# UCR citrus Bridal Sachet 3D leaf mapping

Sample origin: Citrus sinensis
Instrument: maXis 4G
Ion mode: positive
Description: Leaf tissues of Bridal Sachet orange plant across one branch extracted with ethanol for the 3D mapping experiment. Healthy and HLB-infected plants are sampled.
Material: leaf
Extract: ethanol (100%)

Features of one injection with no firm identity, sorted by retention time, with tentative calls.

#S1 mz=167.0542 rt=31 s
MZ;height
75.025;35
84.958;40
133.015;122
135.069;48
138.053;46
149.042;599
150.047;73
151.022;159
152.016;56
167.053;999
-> Best ion formula, uncertain: C5H11O6+. A better scan would help confirm this.

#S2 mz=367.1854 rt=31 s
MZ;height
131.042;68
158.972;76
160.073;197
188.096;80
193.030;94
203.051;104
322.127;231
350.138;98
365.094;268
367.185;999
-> The ion is C18H27N2O6+. A better scan would help confirm this.

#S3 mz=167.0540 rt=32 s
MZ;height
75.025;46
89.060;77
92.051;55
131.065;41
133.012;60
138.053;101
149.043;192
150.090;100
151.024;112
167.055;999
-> Ion C5H11O6+, likely [M+H]+ of C5H10O6; structure open. A better scan would help confirm this.
Peaks:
  89.060: C4H9O2+ (loss of CH2O4)
  133.012: C4H5O5+ (loss of CH6O)
  149.043: C5H9O5+ (loss of H2O)
  151.024: C4H7O6+ (loss of CH4)
  167.055: C5H11O6+ (precursor)
Chance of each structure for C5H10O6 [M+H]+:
  Xylonic acid, O=C(O)C(O)C(O)C(O)CO (0.24)
  Xylan,Birch, OC1OC(O)C(O)C(O)C1O (0.05)
  other (0.71)

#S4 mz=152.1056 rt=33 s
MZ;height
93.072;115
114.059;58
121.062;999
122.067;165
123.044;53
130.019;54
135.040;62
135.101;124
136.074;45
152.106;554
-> Best ion formula, uncertain: C9H14NO+. A better scan would help confirm this. Much of the strong signal is not assigned to this ion.

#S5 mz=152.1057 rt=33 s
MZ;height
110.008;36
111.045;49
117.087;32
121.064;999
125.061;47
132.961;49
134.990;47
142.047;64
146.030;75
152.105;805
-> The ion is C9H14NO+. A better scan would help confirm this.
Peaks:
  121.064: C8H9O+ (loss of CH5N)
  152.105: C9H14NO+ (precursor)

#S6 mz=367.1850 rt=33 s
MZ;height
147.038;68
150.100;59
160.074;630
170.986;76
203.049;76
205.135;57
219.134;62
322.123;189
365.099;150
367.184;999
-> Ion C18H27N2O6+, likely [M+H]+ of C18H26N2O6; structure open. A better scan would help confirm this.
Peaks:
  147.038: C4H7N2O4+
  160.074: C10H10NO+
  219.134: C9H19N2O4+
  367.184: C18H27N2O6+ (precursor)
Chance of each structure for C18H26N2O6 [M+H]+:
  CN(C)CCc1c[nH]c2ccc(OC3OC(CO)C(O)C(O)C3O)cc12 (0.48)
  CN(C)CCc1c[nH]c2cc(OC3OC(CO)C(O)C(O)C3O)ccc12 (0.17)
  other (0.35)

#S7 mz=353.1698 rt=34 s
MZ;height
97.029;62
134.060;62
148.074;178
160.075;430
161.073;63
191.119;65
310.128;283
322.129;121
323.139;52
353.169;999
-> Tentatively CNCCc1c[nH]c2ccc(OC3OC(CO)C(O)C(O)C3O)cc12 or a related isomer (C17H24N2O6, [M+H]+). A better scan would help confirm this.
Peaks:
  97.029: C5H5O2+
  134.060: C8H8NO+
  148.074: C9H10NO+
  160.075: C10H10NO+
  191.119: C11H15N2O+
  310.128: C15H20NO6+ (loss of C2H5N)
  322.129: C16H20NO6+ (loss of CH5N)
  353.169: C17H25N2O6+ (precursor)
Chance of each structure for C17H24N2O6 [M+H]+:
  CNCCc1c[nH]c2ccc(OC3OC(CO)C(O)C(O)C3O)cc12 (0.58)
  CNCCc1c[nH]c2cc(OC3OC(CO)C(O)C(O)C3O)ccc12 (in silico) (0.03)
  other (0.39)

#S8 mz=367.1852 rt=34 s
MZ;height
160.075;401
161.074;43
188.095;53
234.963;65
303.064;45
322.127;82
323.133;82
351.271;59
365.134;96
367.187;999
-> The ion is C18H27N2O6+. A better scan would help confirm this.

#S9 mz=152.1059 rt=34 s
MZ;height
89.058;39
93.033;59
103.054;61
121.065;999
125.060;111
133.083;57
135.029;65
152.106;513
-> Best ion formula, uncertain: C9H14NO+. A better scan would help confirm this.
Peaks:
  93.033: C6H5O+ (loss of C3H9N)
  103.054: C8H7+ (loss of CH7NO)
  121.065: C8H9O+ (loss of CH5N)
  152.106: C9H14NO+ (precursor)

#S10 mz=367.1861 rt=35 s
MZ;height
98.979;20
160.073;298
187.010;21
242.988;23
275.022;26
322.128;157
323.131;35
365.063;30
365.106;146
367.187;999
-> Ion C18H27N2O6+, likely [M+H]+ of C18H26N2O6; structure open. A better scan would help confirm this.
Peaks:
  322.128: C16H20NO6+ (loss of C2H7N)
  367.187: C18H27N2O6+ (precursor)
Chance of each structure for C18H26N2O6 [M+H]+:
  CN(C)CCc1c[nH]c2ccc(OC3OC(CO)C(O)C(O)C3O)cc12 (0.48)
  CN(C)CCc1c[nH]c2cc(OC3OC(CO)C(O)C(O)C3O)ccc12 (0.17)
  other (0.35)

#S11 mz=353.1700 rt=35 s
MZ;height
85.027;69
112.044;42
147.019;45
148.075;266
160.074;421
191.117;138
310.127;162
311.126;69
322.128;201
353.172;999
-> Tentatively CNCCc1c[nH]c2ccc(OC3OC(CO)C(O)C(O)C3O)cc12 or a related isomer (C17H24N2O6, [M+H]+). A better scan would help confirm this.
Peaks:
  85.027: C4H5O2+
  148.075: C9H10NO+
  160.074: C10H10NO+
  191.117: C11H15N2O+
  310.127: C15H20NO6+ (loss of C2H5N)
  322.128: C16H20NO6+ (loss of CH5N)
  353.172: C17H25N2O6+ (precursor)
Chance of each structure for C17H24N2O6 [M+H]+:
  CNCCc1c[nH]c2ccc(OC3OC(CO)C(O)C(O)C3O)cc12 (0.58)
  CNCCc1c[nH]c2cc(OC3OC(CO)C(O)C(O)C3O)ccc12 (in silico) (0.03)
  other (0.39)

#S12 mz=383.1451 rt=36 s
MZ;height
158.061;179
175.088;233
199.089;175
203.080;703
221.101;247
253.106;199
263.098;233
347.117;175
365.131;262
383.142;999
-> Losses from the precursor: H2O to 365.131, C6H12O6 to 203.080.

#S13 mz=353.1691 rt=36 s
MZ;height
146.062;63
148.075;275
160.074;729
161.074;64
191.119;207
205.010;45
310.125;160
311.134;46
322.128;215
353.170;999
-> Tentatively CNCCc1c[nH]c2ccc(OC3OC(CO)C(O)C(O)C3O)cc12 or a related isomer (C17H24N2O6, [M+H]+).
Peaks:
  148.075: C9H10NO+
  160.074: C10H10NO+
  310.125: C15H20NO6+ (loss of C2H5N)
  322.128: C16H20NO6+ (loss of CH5N)
  353.170: C17H25N2O6+ (precursor)
Chance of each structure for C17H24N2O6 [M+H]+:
  CNCCc1c[nH]c2ccc(OC3OC(CO)C(O)C(O)C3O)cc12 (0.60)
  CNCCc1c[nH]c2cc(OC3OC(CO)C(O)C(O)C3O)ccc12 (in silico) (0.03)
  other (0.37)

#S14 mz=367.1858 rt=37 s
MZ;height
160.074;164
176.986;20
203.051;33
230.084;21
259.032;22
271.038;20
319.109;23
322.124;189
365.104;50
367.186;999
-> Ion C18H27N2O6+, likely [M+H]+ of C18H26N2O6; structure open. A better scan would help confirm this.
Peaks:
  160.074: C10H10NO+
  322.124: C16H20NO6+ (loss of C2H7N)
  367.186: C18H27N2O6+ (precursor)
Chance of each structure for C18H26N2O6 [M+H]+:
  CN(C)CCc1c[nH]c2ccc(OC3OC(CO)C(O)C(O)C3O)cc12 (0.48)
  CN(C)CCc1c[nH]c2cc(OC3OC(CO)C(O)C(O)C3O)ccc12 (0.17)
  other (0.35)

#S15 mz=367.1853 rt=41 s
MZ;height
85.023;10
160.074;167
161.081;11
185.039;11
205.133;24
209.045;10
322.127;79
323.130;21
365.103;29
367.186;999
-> Tentatively CN(C)CCc1c[nH]c2ccc(OC3OC(CO)C(O)C(O)C3O)cc12 or a related isomer (C18H26N2O6, [M+H]+).
Peaks:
  161.081: C7H13O4+
  205.133: C12H17N2O+
  209.045: C10H9O5+
  322.127: C16H20NO6+ (loss of C2H7N)
  367.186: C18H27N2O6+ (precursor)
Chance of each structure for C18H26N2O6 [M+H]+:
  CN(C)CCc1c[nH]c2ccc(OC3OC(CO)C(O)C(O)C3O)cc12 (0.51)
  CN(C)CCc1c[nH]c2cc(OC3OC(CO)C(O)C(O)C3O)ccc12 (0.18)
  other (0.31)

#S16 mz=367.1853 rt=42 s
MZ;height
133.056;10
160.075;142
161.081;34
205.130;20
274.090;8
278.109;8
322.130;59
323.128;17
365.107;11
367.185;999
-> Tentatively CN(C)CCc1c[nH]c2ccc(OC3OC(CO)C(O)C(O)C3O)cc12 or a related isomer (C18H26N2O6, [M+H]+).
Peaks:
  160.075: C10H10NO+
  322.130: C16H20NO6+ (loss of C2H7N)
  367.185: C18H27N2O6+ (precursor)
Chance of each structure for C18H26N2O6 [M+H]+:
  CN(C)CCc1c[nH]c2ccc(OC3OC(CO)C(O)C(O)C3O)cc12 (0.52)
  CN(C)CCc1c[nH]c2cc(OC3OC(CO)C(O)C(O)C3O)ccc12 (0.18)
  other (0.30)

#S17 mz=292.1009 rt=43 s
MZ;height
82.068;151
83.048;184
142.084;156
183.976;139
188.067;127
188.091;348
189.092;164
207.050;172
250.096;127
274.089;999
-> Ion C11H18NO8+, likely [M+H]+ of C11H17NO8; structure open. A better scan would help confirm this.
Peaks:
  83.048: C5H7O+
  188.091: C8H14NO4+
  207.050: C7H11O7+ (loss of C4H7NO)
  274.089: C11H16NO7+ (loss of H2O)
Chance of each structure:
  5-N-Acetyl-2-deoxy-2,3-didehydro-neuraminic acid, CC(=O)NC1C(O)C=C(C(=O)O)OC1C(O)C(O)CO as [M+H]+ (0.26)
  N-acetylneuraminate, CC(=O)NC1C(O)CC(O)(C(=O)O)OC1C(O)C(O)CO as [M+H-H2O]+ (0.05)
  other (0.69)

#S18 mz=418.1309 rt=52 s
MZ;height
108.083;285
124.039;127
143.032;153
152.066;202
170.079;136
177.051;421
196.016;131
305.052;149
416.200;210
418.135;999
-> No annotation.

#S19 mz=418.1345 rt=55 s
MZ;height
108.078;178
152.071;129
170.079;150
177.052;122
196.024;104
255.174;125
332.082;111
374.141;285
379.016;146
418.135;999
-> Losses from the precursor: CO2 to 374.141.

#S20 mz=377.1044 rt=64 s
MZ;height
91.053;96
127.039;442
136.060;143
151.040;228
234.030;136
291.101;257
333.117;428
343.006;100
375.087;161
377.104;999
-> Losses from the precursor: C3H2O3 to 291.101.

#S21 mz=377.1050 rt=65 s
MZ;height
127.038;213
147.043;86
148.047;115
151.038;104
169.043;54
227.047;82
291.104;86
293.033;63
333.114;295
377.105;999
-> Losses from the precursor: CO2 to 333.114, C3H2O3 to 291.104.

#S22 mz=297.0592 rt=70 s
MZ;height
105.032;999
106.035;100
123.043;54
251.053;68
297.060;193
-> Best ion formula, uncertain: C13H13O8+.
Peaks:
  105.032: C7H5O+
  123.043: C7H7O2+
  251.053: C12H11O6+ (loss of CH2O2)
  297.060: C13H13O8+ (precursor)
Chance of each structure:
  2-benzoyloxypropane-1,2,3-tricarboxylic acid, O=C(O)CC(CC(=O)O)(OC(=O)c1ccccc1)C(=O)O as [M+H]+ (0.04)
  2-benzoyloxy-3,4,5-trihydroxyhexanedioic acid, O=C(OC(C(=O)O)C(O)C(O)C(O)C(=O)O)c1ccccc1 as [M+H-H2O]+ (0.04)
  2-(2-benzoyloxy-2-oxoethyl)-2-hydroxybutanedioic acid, O=C(O)CC(O)(CC(=O)OC(=O)c1ccccc1)C(=O)O as [M+H]+ (0.04)
  other (0.88)

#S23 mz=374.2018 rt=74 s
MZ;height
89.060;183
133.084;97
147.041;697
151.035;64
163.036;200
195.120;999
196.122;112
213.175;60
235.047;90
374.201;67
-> Tentatively OCCOCCOCCOCCOC1OC(CO)C(O)C(O)C1O or a related isomer (C14H28O10, [M+NH4]+). Likely class: Organooxygen compounds. A better scan would help confirm this.
Peaks:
  89.060: C4H9O2+
  133.084: C6H13O3+
  195.120: C8H19O5+
  374.201: C14H32NO10+ (precursor)
Chance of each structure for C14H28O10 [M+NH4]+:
  OCCOCCOCCOCCOC1OC(CO)C(O)C(O)C1O (0.63)
  other (0.37)

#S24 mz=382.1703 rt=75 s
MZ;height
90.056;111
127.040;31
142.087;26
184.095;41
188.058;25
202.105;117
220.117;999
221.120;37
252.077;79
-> Tentatively CC(C)(COC1OC(CO)C(O)C(O)C1O)C(O)C(=O)NCCC(=O)O or a related isomer (C15H27NO10, [M+H]+).
Peaks:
  90.056: C3H8NO2+
  184.095: C9H14NO3+
  202.105: C9H16NO4+
  220.117: C9H18NO5+

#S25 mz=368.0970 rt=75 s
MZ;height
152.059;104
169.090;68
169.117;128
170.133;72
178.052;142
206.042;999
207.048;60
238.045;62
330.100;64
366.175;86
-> The ion is C16H18NO9+. A better scan would help confirm this.
Peaks:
  207.048: C7H11O7+

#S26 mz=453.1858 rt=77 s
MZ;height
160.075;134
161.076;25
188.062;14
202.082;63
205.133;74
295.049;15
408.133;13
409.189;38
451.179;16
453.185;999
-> Ion C21H29N2O9+, likely [M+H]+ of C21H28N2O9; structure open. A better scan would help confirm this.
Peaks:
  160.075: C10H10NO+
  205.133: C12H17N2O+
Chance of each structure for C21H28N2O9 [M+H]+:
  CN(C)CCc1c[nH]c2ccc(OC3OC(COC(=O)CC(=O)O)C(O)C(O)C3O)cc12 (in silico) (0.10)
  CN(C)CCc1c[nH]c2cccc(OC3OC(COC(=O)CC(=O)O)C(O)C(O)C3O)c12 (in silico) (0.05)
  other (0.85)

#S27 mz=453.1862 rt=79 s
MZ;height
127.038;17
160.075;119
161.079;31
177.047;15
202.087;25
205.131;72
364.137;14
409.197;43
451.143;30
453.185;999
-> Ion C21H29N2O9+, likely [M+H]+ of C21H28N2O9; structure open. A better scan would help confirm this.
Peaks:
  127.038: C6H7O3+
  160.075: C10H10NO+
  202.087: C12H12NO2+
  205.131: C12H17N2O+
  364.137: C18H22NO7+ (loss of C3H7NO2)
  409.197: C20H29N2O7+ (loss of CO2)
  453.185: C21H29N2O9+ (precursor)
Chance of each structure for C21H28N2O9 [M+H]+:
  CN(C)CCc1c[nH]c2ccc(OC3OC(COC(=O)CC(=O)O)C(O)C(O)C3O)cc12 (in silico) (0.10)
  CN(C)CCc1c[nH]c2cccc(OC3OC(COC(=O)CC(=O)O)C(O)C(O)C3O)c12 (in silico) (0.05)
  other (0.85)

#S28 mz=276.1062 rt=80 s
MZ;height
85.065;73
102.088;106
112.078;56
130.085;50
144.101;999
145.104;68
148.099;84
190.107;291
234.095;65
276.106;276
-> Best ion formula, uncertain: C11H18NO7+. A better scan would help confirm this.
Peaks:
  85.065: C5H9O+
  130.085: C6H12NO2+
  144.101: C7H14NO2+
  190.107: C8H16NO4+ (loss of C3H2O3)
  234.095: C9H16NO6+ (loss of C2H2O)
  276.106: C11H18NO7+ (precursor)

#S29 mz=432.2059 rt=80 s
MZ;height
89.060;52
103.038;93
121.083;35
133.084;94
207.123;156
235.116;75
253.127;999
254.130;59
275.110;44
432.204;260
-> Ion C16H34NO12+, likely [M+NH4]+ of C16H30O12; structure open.
Peaks:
  89.060: C4H9O2+
  103.038: C4H7O3+
  207.123: C9H19O5+
  235.116: C10H19O6+
  253.127: C10H21O7+
  432.204: C16H34NO12+ (precursor)

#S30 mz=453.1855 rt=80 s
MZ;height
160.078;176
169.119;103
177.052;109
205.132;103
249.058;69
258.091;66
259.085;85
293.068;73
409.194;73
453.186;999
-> Ion C21H29N2O9+, likely [M+H]+ of C21H28N2O9; structure open. A better scan would help confirm this.
Peaks:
  177.052: C10H9O3+
  205.132: C12H17N2O+
  249.058: C9H13O8+
  258.091: C18H12NO+
  409.194: C20H29N2O7+ (loss of CO2)
  453.186: C21H29N2O9+ (precursor)
Chance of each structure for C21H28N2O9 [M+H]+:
  CN(C)CCc1c[nH]c2ccc(OC3OC(COC(=O)CC(=O)O)C(O)C(O)C3O)cc12 (in silico) (0.10)
  CN(C)CCc1c[nH]c2cccc(OC3OC(COC(=O)CC(=O)O)C(O)C(O)C3O)c12 (in silico) (0.05)
  other (0.85)

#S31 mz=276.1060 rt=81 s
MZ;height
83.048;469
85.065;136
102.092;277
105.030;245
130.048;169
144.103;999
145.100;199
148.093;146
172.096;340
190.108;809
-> Ion C11H18NO7+, likely [M+H]+ of C11H17NO7; structure open.
Peaks:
  83.048: C5H7O+
  85.065: C5H9O+
  102.092: C5H12NO+
  172.096: C8H14NO3+
  190.108: C8H16NO4+ (loss of C3H2O3)

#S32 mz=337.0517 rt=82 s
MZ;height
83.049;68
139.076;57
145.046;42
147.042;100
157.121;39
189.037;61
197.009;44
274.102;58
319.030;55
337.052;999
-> The ion is C13H14NaO9+. This ion alone may not settle the call.

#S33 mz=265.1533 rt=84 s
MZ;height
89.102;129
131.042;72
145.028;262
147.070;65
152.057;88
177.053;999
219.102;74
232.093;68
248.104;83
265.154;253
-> Tentatively Feruloylputrescine, COc1cc(C=CC(=O)NCCCCN)ccc1O (C14H20N2O3, [M+H]+). Likely class: Cinnamic acids and derivatives.
Peaks:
  145.028: C9H5O2+
  177.053: C10H9O3+ (loss of C4H12N2)
  219.102: C13H15O3+ (loss of CH6N2)
  265.154: C14H21N2O3+ (precursor)
Chance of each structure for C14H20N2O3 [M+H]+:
  Feruloylputrescine, COc1cc(C=CC(=O)NCCCCN)ccc1O (0.56)
  COc1ccc(C=CC(=O)NCCCCN)cc1O (0.22)
  other (0.22)

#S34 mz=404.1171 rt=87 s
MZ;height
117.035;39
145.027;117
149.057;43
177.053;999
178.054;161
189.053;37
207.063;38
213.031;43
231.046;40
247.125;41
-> Likely O-Feruloylgalactaric acid, COc1cc(C=CC(=O)OC(C(=O)O)C(O)C(O)C(O)C(=O)O)ccc1O (C16H18O11, [M+NH4]+).
Peaks:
  145.027: C9H5O2+
  177.053: C10H9O3+ feruloyl acylium
Chance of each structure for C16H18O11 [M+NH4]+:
  O-Feruloylgalactaric acid, COc1cc(C=CC(=O)OC(C(=O)O)C(O)C(O)C(O)C(=O)O)ccc1O (0.76)
  other (0.24)
